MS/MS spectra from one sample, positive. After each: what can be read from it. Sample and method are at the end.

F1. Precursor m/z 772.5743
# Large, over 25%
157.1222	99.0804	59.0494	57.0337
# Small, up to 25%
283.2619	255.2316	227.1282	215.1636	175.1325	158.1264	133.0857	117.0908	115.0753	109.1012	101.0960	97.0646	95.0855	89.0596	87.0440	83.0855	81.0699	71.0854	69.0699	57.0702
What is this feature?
Likely formula C39H78O13 ([M+NH4]+, ion C39H82NO13+). RT = 7.5 min.
Peaks: 283.2619 C18H35O2+; 215.1636 C12H23O3+; 175.1325 C9H19O3+; 157.1222 C9H17O2+; 133.0857 C6H13O3+; 117.0908 C6H13O2+; 115.0753 C6H11O2+; 101.0960 C6H13O+; 99.0804 C6H11O+; 89.0596 C4H9O2+; 87.0440 C4H7O2+; 81.0699 C6H9+; 59.0494 C3H7O+; 57.0337 C3H5O+
Possible structures for C39H78O13 [M+NH4]+ (probability): C=CCOCC(C)OCC(C)OCC(C)OCC(C)OCC(C)OCC(C)OCC(C)OCC(C)OCC(C)OCC(C)OCC(C)OCC(C)O (in silico) 0.13; C=CCOC(C)COC(C)COC(C)COC(C)COC(C)COC(C)COC(C)COC(C)COC(C)COC(C)COC(C)COC(C)CO (in silico) 0.06; not listed 0.81

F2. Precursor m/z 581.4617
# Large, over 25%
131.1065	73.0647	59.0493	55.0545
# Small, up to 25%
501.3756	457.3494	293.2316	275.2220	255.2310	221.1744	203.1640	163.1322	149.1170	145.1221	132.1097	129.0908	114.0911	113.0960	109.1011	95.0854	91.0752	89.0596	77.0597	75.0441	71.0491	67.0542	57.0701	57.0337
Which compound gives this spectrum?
Ion formula probably C31H65O9+. RT = 7.8 min.
Peaks: 293.2316 C15H33O5+; 255.2310 C16H31O2+; 221.1744 C11H25O4+; 203.1640 C11H23O3+; 149.1170 C7H17O3+; 145.1221 C8H17O2+; 131.1065 C7H15O2+; 129.0908 C7H13O2+; 109.1011 C8H13+; 73.0647 C4H9O+; 71.0491 C4H7O+; 59.0493 C3H7O+; 55.0545 C4H7+

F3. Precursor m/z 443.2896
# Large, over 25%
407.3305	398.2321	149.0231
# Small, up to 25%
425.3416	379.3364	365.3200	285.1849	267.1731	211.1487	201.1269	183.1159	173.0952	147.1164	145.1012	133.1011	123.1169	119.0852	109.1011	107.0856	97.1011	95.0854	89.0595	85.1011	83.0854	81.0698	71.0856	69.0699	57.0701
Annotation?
Neutral losses: C2H7N to 398.2321. Low-mass fragments fit 147.1164 C11H15+, 145.1012 C11H13+, 133.1011 C10H13+, 123.1169 C9H15+, 119.0852 C9H11+, 109.1011 C8H13+, 107.0856 C8H11+, 97.1011 C7H13+, 95.0854 C7H11+, 89.0595 C4H9O2+, 85.1011 C6H13+, 83.0854 C6H11+, 81.0698 C6H9+, 71.0856 C5H11+, 69.0699 C5H9+, 57.0701 C4H9+. Formula candidates: C26H39N2O4+, score 0.27. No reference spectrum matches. RT = 7.9 min

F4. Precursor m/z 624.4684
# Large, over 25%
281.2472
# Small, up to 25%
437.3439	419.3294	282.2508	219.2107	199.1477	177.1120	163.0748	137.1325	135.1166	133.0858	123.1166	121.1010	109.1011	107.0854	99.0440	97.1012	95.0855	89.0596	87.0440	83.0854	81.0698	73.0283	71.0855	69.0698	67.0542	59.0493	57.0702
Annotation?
Likely formula C32H62O10 ([M+NH4]+, ion C32H66NO10+). RT = 7.9 min.
Peaks: 281.2472 C18H33O2+; 219.2107 C16H27+; 163.0748 C10H11O2+; 137.1325 C10H17+; 135.1166 C10H15+; 133.0858 C6H13O3+; 121.1010 C9H13+; 109.1011 C8H13+; 107.0854 C8H11+; 97.1012 C7H13+; 95.0855 C7H11+; 89.0596 C4H9O2+; 83.0854 C6H11+; 81.0698 C6H9+; 73.0283 C3H5O2+; 69.0698 C5H9+; 59.0493 C3H7O+
Possible structures for C32H62O10 [M+NH4]+ (probability): CCCCCCC=CCCCCCCCC(=O)OCCOCCOCCOCCOCCOCCOCCOCCO (in silico) 0.20; not listed 0.80

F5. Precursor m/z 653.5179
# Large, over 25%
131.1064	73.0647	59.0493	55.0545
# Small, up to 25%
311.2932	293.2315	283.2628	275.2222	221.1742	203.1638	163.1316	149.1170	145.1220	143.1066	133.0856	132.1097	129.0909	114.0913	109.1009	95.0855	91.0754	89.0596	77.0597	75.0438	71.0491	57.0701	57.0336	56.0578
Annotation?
Low-mass fragments fit 149.1170 C7H17O3+, 145.1220 C8H17O2+, 131.1064 C7H15O2+, 129.0909 C7H13O2+, 114.0913 C6H12NO+, 89.0596 C4H9O2+, 73.0647 C4H9O+, 71.0491 C4H7O+, 59.0493 C3H7O+, 55.0545 C4H7+. Formula candidates: C35H73O10+, score 0.16. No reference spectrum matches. RT = 8.4 min

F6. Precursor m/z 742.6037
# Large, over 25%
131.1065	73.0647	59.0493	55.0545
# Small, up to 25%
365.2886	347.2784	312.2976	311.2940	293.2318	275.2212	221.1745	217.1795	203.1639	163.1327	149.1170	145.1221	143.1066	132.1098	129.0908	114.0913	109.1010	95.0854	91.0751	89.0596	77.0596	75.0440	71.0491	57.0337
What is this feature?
Likely formula C39H80O11 ([M+NH4]+, ion C39H84NO11+). This scan alone may not settle the call. RT = 9.0 min.
Peaks: 311.2940 C20H39O2+; 293.2318 C15H33O5+; 275.2212 C15H31O4+; 221.1745 C11H25O4+; 203.1639 C11H23O3+; 149.1170 C7H17O3+; 145.1221 C8H17O2+; 143.1066 C8H15O2+; 131.1065 C7H15O2+; 129.0908 C7H13O2+; 73.0647 C4H9O+; 71.0491 C4H7O+; 59.0493 C3H7O+; 55.0545 C4H7+

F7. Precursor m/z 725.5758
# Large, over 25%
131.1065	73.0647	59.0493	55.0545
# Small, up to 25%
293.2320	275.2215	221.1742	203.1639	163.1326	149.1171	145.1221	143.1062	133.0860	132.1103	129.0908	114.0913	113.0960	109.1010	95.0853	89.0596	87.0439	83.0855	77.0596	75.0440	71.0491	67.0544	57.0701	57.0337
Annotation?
Low-mass fragments fit 149.1171 C7H17O3+, 145.1221 C8H17O2+, 131.1065 C7H15O2+, 129.0908 C7H13O2+, 114.0913 C6H12NO+, 89.0596 C4H9O2+, 73.0647 C4H9O+, 71.0491 C4H7O+, 59.0493 C3H7O+, 55.0545 C4H7+. Formula candidates: C39H81O11+, score 0.33. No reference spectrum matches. RT = 9.0 min

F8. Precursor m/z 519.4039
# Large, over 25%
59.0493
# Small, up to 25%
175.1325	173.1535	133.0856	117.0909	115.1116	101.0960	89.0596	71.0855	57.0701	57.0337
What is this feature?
Formula candidates: C32H55O5+, score 0.90. Assuming C32H55O5+: main product ions: 175.1325 C9H19O3+, 173.1535 C10H21O2+, 117.0909 C6H13O2+, 115.1116 C7H15O+, 71.0855 C5H11+, 59.0493 C3H7O+, 57.0701 C4H9+, 57.0337 C3H5O+. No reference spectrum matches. RT = 9.3 min

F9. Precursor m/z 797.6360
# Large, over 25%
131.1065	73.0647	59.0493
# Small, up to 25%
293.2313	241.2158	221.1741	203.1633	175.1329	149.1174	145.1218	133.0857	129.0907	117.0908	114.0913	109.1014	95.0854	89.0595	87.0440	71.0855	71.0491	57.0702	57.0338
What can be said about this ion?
Low-mass fragments fit 149.1174 C7H17O3+, 145.1218 C8H17O2+, 131.1065 C7H15O2+, 129.0907 C7H13O2+, 89.0595 C4H9O2+, 87.0440 C4H7O2+, 73.0647 C4H9O+, 71.0855 C5H11+, 71.0491 C4H7O+, 59.0493 C3H7O+, 57.0702 C4H9+, 57.0338 C3H5O+. Formula: undetermined. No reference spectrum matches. RT = 9.6 min

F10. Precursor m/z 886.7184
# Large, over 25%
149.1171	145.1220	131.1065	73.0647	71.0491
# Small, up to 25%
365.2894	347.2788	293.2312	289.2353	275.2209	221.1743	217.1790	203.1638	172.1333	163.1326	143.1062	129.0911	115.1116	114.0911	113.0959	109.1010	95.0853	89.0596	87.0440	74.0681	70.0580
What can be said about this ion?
Low-mass fragments fit 163.1326 C8H19O3+, 149.1171 C7H17O3+, 145.1220 C8H17O2+, 143.1062 C8H15O2+, 131.1065 C7H15O2+, 129.0911 C7H13O2+, 115.1116 C7H15O+, 114.0911 C6H12NO+, 109.1010 C8H13+, 89.0596 C4H9O2+, 73.0647 C4H9O+, 71.0491 C4H7O+. Formula: undetermined. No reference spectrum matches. RT = 10.0 min

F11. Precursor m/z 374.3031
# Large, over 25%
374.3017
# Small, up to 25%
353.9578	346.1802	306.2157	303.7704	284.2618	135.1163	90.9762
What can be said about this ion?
The ion is C22H41NNaO2+. Another ion of the same compound would help confirm this. RT = 11.3 min

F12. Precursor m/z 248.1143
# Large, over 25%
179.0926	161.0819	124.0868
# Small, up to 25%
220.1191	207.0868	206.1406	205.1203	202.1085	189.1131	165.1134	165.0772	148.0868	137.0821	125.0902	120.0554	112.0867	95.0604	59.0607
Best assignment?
Ion formula probably C11H14N5O2+. RT = 11.9 min.
Peaks: 220.1191 C10H14N5O+ (CO lost); 207.0868 C9H11N4O2+ (C2H3N lost); 202.1085 C10H12N5+ (CH2O2 lost); 179.0926 C8H11N4O+ (C3H3NO lost); 165.1134 C8H13N4+ (C3HNO2 lost); 165.0772 C7H9N4O+ (C4H5NO lost); 161.0819 C8H9N4+ (C3H5NO2 lost); 137.0821 C6H9N4+; 124.0868 C6H10N3+

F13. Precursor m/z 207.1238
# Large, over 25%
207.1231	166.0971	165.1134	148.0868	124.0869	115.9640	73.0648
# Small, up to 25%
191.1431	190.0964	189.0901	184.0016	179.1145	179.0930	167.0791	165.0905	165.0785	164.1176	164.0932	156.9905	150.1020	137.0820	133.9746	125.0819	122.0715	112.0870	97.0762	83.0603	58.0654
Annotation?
Ion formula probably C10H15N4O+. RT = 12.0 min.
Peaks: 207.1231 C10H15N4O+ (precursor); 190.0964 C10H12N3O+ (NH3 lost); 179.0930 C8H11N4O+ (C2H4 lost); 166.0971 C8H12N3O+ (C2H3N lost); 165.1134 C8H13N4+ (C2H2O lost); 164.1176 C9H14N3+ (HNCO lost); 150.1020 C8H12N3+ (C2H3NO lost); 148.0868 C8H10N3+ (C2H5NO lost); 137.0820 C6H9N4+ (C4H6O lost); 125.0819 C5H9N4+ (C5H6O lost); 124.0869 C6H10N3+ (C4H5NO lost); 122.0715 C6H8N3+ (C4H7NO lost); 112.0870 C5H10N3+ (C5H5NO lost); 97.0762 C5H9N2+; 83.0603 C4H7N2+; 73.0648 C4H9O+; 58.0654 C3H8N+

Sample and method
Source given for the study: built environment
Acquired on: Q Exactive
Study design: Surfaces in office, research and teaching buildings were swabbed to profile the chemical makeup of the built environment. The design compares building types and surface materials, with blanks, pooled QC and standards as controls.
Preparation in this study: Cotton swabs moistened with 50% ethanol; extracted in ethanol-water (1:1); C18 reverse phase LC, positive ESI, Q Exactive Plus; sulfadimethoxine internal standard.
Material: metal surface swab
Method: C18 positive ESI Q Exactive Plus
Extract: 50% ethanol
Surface location: elevator_callButton
Setting: office building
Data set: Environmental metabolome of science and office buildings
Tags: built environment
Repository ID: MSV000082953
